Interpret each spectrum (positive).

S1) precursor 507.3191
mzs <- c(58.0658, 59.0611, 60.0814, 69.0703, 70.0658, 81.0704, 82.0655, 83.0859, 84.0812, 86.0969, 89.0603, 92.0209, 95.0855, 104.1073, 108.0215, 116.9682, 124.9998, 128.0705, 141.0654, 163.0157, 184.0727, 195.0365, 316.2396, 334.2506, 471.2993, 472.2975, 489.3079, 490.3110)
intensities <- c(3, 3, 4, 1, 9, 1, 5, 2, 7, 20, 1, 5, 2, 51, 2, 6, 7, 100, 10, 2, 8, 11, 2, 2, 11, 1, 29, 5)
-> Neutral losses: 2 H2O to 471.2993. Fragments with one fitting formula: 128.0705 C6H10NO2+, 104.1073 C5H14NO+, 86.0969 C5H12N+, 84.0812 C5H10N+, 70.0658 C4H8N+. Commonly read as 104.1073 (choline), though other structures fit. It comes off at 4.8 min.

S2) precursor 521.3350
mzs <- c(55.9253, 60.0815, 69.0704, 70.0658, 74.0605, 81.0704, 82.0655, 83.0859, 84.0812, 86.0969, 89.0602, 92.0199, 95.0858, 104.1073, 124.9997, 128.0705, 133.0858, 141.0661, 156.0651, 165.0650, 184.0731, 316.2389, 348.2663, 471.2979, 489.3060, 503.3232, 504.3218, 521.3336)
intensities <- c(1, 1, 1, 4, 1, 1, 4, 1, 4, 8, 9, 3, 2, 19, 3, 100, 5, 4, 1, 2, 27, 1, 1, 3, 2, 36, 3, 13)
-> Fragments with one fitting formula: 133.0858 C6H13O3+, 128.0705 C6H10NO2+, 104.1073 C5H14NO+, 89.0602 C4H9O2+, 86.0969 C5H12N+. Commonly read as 104.1073 (choline), though other structures fit. It comes off at 4.8 min.

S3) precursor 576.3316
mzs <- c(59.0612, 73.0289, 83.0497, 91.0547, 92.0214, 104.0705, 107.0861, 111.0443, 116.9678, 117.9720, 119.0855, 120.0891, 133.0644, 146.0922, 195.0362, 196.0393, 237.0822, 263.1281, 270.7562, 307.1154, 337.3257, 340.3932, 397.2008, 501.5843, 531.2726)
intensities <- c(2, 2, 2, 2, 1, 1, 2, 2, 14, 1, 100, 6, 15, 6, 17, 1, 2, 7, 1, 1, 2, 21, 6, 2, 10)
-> Fragments with one fitting formula: 146.0922 C5H12N3O2+, 119.0855 C9H11+. It comes off at 4.8 min.

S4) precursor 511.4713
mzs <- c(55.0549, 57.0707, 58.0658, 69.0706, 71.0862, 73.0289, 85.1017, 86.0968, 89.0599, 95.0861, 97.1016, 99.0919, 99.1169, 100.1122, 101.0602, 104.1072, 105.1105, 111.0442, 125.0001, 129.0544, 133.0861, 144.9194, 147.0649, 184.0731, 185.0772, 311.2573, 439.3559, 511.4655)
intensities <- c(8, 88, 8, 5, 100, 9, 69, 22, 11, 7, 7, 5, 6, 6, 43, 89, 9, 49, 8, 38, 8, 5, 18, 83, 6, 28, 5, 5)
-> Fragments with one fitting formula: 133.0861 C6H13O3+, 111.0442 C6H7O2+, 104.1072 C5H14NO+, 101.0602 C5H9O2+, 100.1122 C6H14N+, 99.1169 C7H15+, 97.1016 C7H13+, 95.0861 C7H11+, 89.0599 C4H9O2+, 86.0968 C5H12N+, 85.1017 C6H13+, 73.0289 C3H5O2+, 71.0862 C5H11+, 69.0706 C5H9+, 58.0658 C3H8N+, 55.0549 C4H7+. Commonly read as 104.1072 (choline), though other structures fit. It comes off at 4.8 min.

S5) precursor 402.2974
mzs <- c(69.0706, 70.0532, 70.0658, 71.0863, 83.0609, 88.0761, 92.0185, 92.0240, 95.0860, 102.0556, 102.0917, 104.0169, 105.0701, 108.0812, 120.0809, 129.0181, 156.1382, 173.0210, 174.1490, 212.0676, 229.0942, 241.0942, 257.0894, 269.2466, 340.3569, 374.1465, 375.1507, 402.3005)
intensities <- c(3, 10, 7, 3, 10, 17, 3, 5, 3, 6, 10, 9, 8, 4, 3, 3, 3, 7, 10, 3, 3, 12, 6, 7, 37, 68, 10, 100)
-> Ion formula C23H41NNaO3+; adduct and structure open. Another ion of the same compound would help confirm this. It comes off at 4.8 min.

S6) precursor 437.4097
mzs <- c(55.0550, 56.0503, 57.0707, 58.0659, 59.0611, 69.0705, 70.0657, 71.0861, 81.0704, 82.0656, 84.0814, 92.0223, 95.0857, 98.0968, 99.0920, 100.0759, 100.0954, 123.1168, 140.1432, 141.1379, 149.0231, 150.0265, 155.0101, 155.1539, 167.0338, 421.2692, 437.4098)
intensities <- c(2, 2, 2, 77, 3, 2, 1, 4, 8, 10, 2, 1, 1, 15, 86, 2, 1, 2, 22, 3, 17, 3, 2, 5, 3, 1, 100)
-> C27H53N2O2+; most likely C27H52N2O2 as [M+H]+. No structure assigned. Confidence 0.81. It comes off at 4.8 min.
Annotated peaks: 437.4098 C27H53N2O2+ (precursor); 155.1539 C9H19N2+; 140.1432 C9H18N+; 99.0920 C5H11N2+; 98.0968 C6H12N+; 82.0656 C5H8N+; 81.0704 C6H9+; 71.0861 C5H11+; 58.0659 C3H8N+

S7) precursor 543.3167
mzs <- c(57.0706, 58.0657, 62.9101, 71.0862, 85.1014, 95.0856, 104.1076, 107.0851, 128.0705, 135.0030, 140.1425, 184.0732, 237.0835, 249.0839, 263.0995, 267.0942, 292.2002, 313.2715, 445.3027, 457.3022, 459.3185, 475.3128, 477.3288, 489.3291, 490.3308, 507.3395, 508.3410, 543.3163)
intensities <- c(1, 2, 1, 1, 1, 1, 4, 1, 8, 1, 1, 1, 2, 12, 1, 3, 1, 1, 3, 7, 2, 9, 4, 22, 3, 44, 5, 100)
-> Fragments with one fitting formula: 128.0705 C6H10NO2+, 104.1076 C5H14NO+. It comes off at 4.8 min.

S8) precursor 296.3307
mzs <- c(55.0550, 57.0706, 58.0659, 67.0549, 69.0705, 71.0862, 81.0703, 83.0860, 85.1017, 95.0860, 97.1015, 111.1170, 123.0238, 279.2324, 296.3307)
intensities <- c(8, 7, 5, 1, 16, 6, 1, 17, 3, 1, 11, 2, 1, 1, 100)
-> C20H42N+; most likely C20H41N as [M+H]+. No structure assigned. Confidence 0.85. It comes off at 4.9 min.
Annotated peaks: 296.3307 C20H42N+ (precursor); 111.1170 C8H15+; 97.1015 C7H13+; 85.1017 C6H13+; 83.0860 C6H11+; 81.0703 C6H9+; 71.0862 C5H11+; 69.0705 C5H9+; 58.0659 C3H8N+; 57.0706 C4H9+; 55.0550 C4H7+

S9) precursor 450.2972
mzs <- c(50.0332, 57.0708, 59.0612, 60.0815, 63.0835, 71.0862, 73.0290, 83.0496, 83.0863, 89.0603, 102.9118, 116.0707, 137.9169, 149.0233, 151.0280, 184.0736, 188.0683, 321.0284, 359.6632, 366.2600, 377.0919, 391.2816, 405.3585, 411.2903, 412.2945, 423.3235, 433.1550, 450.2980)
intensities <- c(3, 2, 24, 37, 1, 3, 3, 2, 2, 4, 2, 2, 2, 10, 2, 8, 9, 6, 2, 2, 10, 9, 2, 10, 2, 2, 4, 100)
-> Probably FA 18:2 amide of phenylalanine, C27H41NO3, as [M+Na]+. Another ion of the same compound would help confirm this. Confidence 0.88. It comes off at 4.9 min.
Annotated peaks: 450.2980 C27H41NNaO3+ (precursor); 411.2903 C27H39O3+; 188.0683 C9H11NNaO2+; 184.0736 C10H11NNaO+; 149.0233 C8H5O3+; 116.0707 C5H10NO2+; 83.0863 C6H11+; 83.0496 C5H7O+; 73.0290 C3H5O2+; 71.0862 C5H11+; 60.0815 C3H10N+; 57.0708 C4H9+

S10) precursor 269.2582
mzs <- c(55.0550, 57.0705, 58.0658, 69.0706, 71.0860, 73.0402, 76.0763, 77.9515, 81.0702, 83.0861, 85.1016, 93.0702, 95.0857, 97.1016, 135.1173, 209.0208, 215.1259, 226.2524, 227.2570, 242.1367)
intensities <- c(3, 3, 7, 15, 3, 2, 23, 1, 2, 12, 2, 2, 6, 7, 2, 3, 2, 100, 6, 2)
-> Tentative composition C16H33N2O+. It comes off at 4.9 min.

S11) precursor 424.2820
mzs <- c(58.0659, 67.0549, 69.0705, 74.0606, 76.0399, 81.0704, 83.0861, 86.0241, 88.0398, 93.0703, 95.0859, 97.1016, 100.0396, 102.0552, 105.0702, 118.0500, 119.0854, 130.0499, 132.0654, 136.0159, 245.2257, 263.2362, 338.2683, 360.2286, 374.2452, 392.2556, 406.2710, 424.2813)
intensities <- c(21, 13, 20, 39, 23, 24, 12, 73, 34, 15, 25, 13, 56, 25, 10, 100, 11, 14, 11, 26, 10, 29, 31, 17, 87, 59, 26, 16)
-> Formula candidates: C20H43NO6P+ (score 0.90, explains 79%). Top candidate: [M+H]+ of C20H42NO6P. If C20H43NO6P+: fragments: 392.2556 C19H39NO5P+, 374.2452 C19H37NO4P+, 136.0159 C3H7NO3P+, 132.0654 C5H10NO3+, 130.0499 C5H8NO3+, 119.0854 C9H11+, 118.0500 C4H8NO3+, 105.0702 C8H9+, 102.0552 C4H8NO2+, 100.0396 C4H6NO2+, 97.1016 C7H13+, 95.0859 C7H11+, 93.0703 C7H9+, 88.0398 C3H6NO2+, 86.0241 C3H4NO2+, 83.0861 C6H11+, 81.0704 C6H9+, 76.0399 C2H6NO2+, 74.0606 C3H8NO+, 69.0705 C5H9+, 67.0549 C5H7+, 58.0659 C3H8N+. It comes off at 4.9 min.

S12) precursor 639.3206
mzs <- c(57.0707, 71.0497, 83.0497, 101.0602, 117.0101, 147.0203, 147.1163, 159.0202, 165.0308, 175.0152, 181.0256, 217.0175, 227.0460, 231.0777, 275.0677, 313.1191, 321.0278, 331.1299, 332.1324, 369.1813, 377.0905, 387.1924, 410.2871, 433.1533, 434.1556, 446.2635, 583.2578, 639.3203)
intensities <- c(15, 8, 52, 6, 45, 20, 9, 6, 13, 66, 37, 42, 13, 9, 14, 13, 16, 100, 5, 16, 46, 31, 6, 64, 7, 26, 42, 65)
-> Fragments with one fitting formula: 101.0602 C5H9O2+, 83.0497 C5H7O+, 71.0497 C4H7O+. It comes off at 4.9 min.

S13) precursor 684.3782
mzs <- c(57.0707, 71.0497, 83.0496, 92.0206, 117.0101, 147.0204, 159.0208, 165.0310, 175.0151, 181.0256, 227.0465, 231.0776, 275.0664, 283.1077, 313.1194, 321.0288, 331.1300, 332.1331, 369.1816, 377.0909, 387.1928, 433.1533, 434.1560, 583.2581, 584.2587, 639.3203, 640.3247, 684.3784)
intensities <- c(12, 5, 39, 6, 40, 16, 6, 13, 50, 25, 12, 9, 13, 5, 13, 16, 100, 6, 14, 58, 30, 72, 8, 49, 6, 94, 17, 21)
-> Fragments with one fitting formula: 83.0496 C5H7O+, 71.0497 C4H7O+. It comes off at 4.9 min.

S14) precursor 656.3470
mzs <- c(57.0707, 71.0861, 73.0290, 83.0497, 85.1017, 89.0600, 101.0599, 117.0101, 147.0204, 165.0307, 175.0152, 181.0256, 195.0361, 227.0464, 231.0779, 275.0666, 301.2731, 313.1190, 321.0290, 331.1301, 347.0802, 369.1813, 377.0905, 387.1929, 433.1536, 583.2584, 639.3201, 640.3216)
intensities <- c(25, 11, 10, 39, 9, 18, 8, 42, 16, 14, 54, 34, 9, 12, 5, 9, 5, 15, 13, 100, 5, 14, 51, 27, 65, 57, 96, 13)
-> Fragments with one fitting formula: 101.0599 C5H9O2+, 89.0600 C4H9O2+, 85.1017 C6H13+, 83.0497 C5H7O+, 73.0290 C3H5O2+, 71.0861 C5H11+. Commonly read as 89.0600 (polyethylene glycol unit), though other structures fit. It comes off at 4.9 min.

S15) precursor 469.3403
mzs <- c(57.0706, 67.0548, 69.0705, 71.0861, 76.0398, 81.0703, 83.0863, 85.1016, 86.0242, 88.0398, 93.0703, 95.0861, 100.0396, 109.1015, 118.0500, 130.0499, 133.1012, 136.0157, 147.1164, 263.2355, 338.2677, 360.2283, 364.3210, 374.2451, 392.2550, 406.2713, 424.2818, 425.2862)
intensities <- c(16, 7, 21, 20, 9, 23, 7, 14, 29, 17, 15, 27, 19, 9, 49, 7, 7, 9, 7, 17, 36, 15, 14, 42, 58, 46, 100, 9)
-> Fragments with one fitting formula: 133.1012 C10H13+, 130.0499 C5H8NO3+, 118.0500 C4H8NO3+, 109.1015 C8H13+, 100.0396 C4H6NO2+, 95.0861 C7H11+, 93.0703 C7H9+, 88.0398 C3H6NO2+, 86.0242 C3H4NO2+, 85.1016 C6H13+, 81.0703 C6H9+, 76.0398 C2H6NO2+, 71.0861 C5H11+, 69.0705 C5H9+, 67.0548 C5H7+, 57.0706 C4H9+. It comes off at 4.9 min.

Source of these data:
Organism: Homo sapiens
MS platform: Q-Exactive MS
Study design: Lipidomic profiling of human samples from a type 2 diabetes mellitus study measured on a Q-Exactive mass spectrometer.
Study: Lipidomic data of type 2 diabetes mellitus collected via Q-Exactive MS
